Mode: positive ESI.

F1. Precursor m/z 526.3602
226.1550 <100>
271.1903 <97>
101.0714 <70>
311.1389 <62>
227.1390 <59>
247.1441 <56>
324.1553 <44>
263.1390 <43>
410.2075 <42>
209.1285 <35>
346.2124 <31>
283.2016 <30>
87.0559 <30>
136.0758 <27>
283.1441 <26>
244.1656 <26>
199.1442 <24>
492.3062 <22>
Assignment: Ion C26H48N5O6+, likely [M+H]+ of C26H47N5O6; structure open. Elutes at 2322 s.
Fragment ions: 324.1553 = C15H22N3O5+ | 263.1390 = C14H19N2O3+ | 247.1441 = C14H19N2O2+ | 244.1656 = C11H22N3O3+ | 227.1390 = C11H19N2O3+ | 226.1550 = C11H20N3O2+ | 209.1285 = C11H17N2O2+ | 199.1442 = C10H19N2O2+ | 136.0758 = C8H10NO+ | 101.0714 = C4H9N2O+ | 87.0559 = C3H7N2O+

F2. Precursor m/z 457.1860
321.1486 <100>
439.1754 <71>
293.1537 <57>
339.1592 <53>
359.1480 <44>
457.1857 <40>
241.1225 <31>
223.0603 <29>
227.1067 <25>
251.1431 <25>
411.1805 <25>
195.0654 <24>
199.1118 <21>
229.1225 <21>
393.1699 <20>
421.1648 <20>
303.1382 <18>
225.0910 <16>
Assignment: Reads as calcium adduct ion (CaC16H35NO11+). Elutes at 2323 s.

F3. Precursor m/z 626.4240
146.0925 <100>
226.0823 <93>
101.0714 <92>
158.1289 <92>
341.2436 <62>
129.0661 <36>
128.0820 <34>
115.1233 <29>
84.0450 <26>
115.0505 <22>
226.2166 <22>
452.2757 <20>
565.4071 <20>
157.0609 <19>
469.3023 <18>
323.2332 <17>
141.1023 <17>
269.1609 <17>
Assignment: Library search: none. No formula scored well. Low-mass fragments fit 158.1289 C7H16N3O+, 157.0609 C6H9N2O3+, 146.0925 C5H12N3O2+, 141.1023 C7H13N2O+, 129.0661 C5H9N2O2+, 128.0820 C5H10N3O+, 115.1233 C6H15N2+, 115.0505 C4H7N2O2+, 101.0714 C4H9N2O+, 84.0450 C4H6NO+. Possible markers: 84.0450 (glutamate or glutamine fragment). Elutes at 2323 s.

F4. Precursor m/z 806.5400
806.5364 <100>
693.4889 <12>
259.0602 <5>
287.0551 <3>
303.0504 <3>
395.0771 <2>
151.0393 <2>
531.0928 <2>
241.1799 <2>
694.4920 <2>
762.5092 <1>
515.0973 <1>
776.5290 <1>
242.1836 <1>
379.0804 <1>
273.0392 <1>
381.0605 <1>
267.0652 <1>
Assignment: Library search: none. No formula scored well. Elutes at 2324 s.

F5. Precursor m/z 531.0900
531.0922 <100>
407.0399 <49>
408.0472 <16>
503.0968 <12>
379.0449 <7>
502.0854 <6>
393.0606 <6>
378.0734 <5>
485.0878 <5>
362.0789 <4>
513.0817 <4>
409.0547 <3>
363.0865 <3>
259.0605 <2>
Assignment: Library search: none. Ranked ion formulas (unconfirmed): C22H24ClO13+ 0.33. Mass differences fit CO to 503.0968. Elutes at 2325 s.

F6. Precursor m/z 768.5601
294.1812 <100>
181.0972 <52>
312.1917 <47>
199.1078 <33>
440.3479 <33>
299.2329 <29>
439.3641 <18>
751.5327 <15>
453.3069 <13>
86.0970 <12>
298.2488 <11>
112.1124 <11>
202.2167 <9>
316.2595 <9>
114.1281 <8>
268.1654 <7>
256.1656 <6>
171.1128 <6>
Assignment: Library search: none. No formula scored well. Low-mass fragments fit 114.1281 C7H16N+, 112.1124 C7H14N+, 86.0970 C5H12N+. Elutes at 2326 s.

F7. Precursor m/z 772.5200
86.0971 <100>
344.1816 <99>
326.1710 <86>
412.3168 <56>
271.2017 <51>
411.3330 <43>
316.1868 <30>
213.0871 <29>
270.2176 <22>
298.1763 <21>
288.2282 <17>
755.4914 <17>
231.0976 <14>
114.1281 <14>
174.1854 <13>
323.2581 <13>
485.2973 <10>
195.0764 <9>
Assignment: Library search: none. No formula scored well. Low-mass fragments fit 174.1854 C10H24NO+, 114.1281 C7H16N+, 86.0971 C5H12N+. Elutes at 2328 s.

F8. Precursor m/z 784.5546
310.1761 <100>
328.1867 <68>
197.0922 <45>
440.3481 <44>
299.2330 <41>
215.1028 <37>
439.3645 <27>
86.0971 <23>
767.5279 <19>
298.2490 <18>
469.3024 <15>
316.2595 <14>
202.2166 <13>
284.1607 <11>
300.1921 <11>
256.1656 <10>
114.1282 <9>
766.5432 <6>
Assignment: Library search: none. No formula scored well. Low-mass fragments fit 114.1282 C7H16N+, 86.0971 C5H12N+. Elutes at 2329 s.

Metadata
Source: Aspergillus nidulans
Instrument: Q Exactive
Study design: Aspergillus nidulans wild type is compared with a strain in which the histone deacetylase RpdA is knocked down, to see how HDAC loss changes the secondary metabolome. Three biological replicates of each strain were extracted with organic solvent.
Preparation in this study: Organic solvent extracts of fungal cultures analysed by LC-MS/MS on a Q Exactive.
Extract: organic solvent extract
Strain: FGSC A4
Genotype: rpdA knockdown
Dataset: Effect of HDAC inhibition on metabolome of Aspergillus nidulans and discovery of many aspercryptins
